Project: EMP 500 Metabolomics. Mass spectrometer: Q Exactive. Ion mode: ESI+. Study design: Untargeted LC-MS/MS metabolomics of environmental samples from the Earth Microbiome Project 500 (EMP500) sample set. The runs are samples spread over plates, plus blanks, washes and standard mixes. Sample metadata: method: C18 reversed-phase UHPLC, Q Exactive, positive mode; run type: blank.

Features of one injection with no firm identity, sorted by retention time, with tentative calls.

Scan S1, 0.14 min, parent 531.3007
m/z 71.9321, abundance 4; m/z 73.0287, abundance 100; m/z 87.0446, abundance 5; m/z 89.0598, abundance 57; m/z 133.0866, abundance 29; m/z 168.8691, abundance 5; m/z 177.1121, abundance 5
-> Best ion formula, uncertain: C23H47O13+. Confidence 0.70.
Peaks:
177.1121 = C8H17O4+
89.0598 = C4H9O2+
87.0446 = C4H7O2+
73.0287 = C3H5O2+
Chance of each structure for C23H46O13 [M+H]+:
O=C(O)CCOCCOCCOCCOCCOCCOCCOCCOCCOCCOCCO (0.11)
O=COCCOCCOCCOCCOCCOCCOCCOCCOCCOCCOCCO (in silico) (0.07)
COC(=O)COCCOCCOCCOCCOCCOCCOCCOCCOCCOCCO (0.06)
something else (0.76)

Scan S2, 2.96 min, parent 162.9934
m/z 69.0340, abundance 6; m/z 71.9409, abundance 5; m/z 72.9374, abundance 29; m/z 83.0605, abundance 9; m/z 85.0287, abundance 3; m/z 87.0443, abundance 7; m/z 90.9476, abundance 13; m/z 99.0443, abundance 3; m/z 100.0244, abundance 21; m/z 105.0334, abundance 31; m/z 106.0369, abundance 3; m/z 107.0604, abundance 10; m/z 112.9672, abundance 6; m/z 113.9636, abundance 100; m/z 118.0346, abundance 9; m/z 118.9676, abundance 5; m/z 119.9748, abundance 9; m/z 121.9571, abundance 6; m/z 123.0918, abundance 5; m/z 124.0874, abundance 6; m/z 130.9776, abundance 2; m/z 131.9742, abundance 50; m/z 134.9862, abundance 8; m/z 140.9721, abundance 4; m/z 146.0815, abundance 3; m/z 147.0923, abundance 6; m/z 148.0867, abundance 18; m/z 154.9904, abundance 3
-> Formula: undetermined. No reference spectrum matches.

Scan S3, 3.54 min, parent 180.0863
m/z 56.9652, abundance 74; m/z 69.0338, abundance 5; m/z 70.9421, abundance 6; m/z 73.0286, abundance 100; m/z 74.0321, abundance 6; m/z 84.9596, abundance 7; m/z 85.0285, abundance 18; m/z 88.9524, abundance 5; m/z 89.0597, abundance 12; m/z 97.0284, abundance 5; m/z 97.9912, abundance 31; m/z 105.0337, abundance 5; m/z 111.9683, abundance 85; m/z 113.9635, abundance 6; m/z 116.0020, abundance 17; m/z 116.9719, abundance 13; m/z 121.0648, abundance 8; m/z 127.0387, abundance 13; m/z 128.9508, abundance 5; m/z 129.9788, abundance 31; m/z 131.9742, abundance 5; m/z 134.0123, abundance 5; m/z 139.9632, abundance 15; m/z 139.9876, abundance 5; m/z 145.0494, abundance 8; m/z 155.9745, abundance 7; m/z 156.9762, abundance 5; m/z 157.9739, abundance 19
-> Ion C6H14NO5+, likely [M+NH4]+ of C6H10O5; structure open. Much of the strong signal is not assigned to this ion.

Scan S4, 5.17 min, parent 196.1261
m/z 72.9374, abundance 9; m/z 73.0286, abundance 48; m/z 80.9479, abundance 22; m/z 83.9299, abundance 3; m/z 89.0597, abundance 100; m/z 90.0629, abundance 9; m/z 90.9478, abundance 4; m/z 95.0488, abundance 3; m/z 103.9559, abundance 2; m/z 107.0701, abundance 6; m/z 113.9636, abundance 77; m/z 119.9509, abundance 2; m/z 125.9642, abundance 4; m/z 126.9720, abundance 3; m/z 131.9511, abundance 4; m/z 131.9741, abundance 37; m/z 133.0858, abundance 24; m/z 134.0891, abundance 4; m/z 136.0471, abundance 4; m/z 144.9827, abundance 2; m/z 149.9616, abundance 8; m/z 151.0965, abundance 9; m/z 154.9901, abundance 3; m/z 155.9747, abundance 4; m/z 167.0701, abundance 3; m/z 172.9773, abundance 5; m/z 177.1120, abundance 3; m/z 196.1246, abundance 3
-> Formula: undetermined. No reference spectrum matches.

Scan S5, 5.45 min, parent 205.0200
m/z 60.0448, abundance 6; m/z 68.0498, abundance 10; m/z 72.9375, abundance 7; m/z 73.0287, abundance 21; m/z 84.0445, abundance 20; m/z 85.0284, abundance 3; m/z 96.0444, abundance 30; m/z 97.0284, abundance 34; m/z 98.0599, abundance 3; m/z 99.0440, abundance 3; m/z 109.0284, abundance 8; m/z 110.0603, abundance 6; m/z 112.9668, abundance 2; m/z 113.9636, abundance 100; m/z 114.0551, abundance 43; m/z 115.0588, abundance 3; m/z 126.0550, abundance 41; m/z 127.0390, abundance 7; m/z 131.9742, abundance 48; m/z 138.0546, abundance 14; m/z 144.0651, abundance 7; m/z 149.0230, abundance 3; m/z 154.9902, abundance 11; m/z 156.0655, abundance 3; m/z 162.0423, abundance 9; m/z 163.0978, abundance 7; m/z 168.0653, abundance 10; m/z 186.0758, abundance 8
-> Reads as iron adduct ion (FeC4H13N4S+). Confidence 0.59.

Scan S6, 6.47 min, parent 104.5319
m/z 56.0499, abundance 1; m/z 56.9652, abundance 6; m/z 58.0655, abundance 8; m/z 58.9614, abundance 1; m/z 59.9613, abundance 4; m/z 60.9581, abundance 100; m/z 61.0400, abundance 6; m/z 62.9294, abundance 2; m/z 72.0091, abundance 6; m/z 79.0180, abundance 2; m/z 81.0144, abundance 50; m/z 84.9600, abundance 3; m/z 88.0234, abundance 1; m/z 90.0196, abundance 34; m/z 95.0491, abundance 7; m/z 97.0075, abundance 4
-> Formula: undetermined. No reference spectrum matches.

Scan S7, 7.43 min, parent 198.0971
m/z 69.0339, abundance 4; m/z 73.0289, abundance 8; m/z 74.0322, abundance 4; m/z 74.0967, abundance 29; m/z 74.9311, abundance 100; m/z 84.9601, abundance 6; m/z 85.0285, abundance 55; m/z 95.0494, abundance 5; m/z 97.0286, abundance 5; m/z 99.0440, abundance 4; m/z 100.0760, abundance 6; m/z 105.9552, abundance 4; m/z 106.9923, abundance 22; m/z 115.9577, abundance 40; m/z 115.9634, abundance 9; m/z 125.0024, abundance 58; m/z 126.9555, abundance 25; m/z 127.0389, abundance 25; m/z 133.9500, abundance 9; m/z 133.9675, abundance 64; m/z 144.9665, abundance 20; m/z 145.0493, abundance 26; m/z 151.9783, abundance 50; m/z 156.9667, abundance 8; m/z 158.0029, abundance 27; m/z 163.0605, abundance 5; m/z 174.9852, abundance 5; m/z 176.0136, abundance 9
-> Ion formula C6H16NO6+; adduct and structure open. Much of the strong signal is not assigned to this ion.

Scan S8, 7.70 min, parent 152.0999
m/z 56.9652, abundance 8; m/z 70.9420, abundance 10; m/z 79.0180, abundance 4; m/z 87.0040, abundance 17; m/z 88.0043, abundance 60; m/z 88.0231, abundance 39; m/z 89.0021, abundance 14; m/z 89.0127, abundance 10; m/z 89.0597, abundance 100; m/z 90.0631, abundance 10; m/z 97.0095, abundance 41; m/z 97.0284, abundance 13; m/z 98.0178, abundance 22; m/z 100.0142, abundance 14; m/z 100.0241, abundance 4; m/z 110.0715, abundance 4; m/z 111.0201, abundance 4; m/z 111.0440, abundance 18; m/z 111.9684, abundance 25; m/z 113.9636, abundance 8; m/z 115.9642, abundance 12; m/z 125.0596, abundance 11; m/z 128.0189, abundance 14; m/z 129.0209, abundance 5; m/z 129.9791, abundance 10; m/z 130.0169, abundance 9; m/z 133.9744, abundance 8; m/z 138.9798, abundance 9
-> Formula: undetermined. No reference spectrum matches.
